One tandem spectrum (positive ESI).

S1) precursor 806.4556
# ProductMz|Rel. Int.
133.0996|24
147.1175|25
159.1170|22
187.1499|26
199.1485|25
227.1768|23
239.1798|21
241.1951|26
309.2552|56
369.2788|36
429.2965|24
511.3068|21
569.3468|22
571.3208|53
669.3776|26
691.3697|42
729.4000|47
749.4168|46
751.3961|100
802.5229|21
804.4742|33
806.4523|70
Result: Ion formula probably C39H68NO16+. This scan alone may not settle the call. Retention 6.5 min.
Fragment ions: 147.1175 C11H15+ | 159.1170 C12H15+ | 199.1485 C15H19+ | 239.1798 C18H23+ | 241.1951 C18H25+ | 309.2552 C23H33+ | 369.2788 C25H37O2+ | 429.2965 C27H41O4+ | 691.3697 C37H55O12+ | 729.4000 C37H61O14+ | 749.4168 C36H63NO15+• | 751.3961 C35H61NO16+• | 806.4523 precursor

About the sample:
Sample origin: Homo sapiens
Acquired on: maXis
Study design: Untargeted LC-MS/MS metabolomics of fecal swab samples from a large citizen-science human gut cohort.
Clinical group: unhealthy (not otherwise specified)
Extract: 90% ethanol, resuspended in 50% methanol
Material: feces
Project: AmericanGut3K dataset
